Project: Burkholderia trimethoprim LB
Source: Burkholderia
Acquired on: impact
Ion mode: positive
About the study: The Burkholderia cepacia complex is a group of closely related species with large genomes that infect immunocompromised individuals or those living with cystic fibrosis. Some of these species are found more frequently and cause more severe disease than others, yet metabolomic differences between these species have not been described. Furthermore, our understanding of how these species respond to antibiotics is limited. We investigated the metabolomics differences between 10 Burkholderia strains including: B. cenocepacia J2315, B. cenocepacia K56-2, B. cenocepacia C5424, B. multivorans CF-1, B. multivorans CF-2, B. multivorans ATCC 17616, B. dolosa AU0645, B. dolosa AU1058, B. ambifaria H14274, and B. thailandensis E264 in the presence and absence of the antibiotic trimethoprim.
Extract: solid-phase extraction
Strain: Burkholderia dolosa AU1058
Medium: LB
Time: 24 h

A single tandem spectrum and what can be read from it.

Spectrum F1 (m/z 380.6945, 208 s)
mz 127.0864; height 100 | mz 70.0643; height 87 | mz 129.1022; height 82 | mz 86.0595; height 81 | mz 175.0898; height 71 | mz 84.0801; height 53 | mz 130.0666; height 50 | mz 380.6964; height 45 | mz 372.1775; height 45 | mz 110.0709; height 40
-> Fragments with one fitting formula: 129.1022 C6H13N2O+, 127.0864 C6H11N2O+, 110.0709 C5H8N3+. Often a marker: 110.0709 (histidine immonium); isomers are possible.
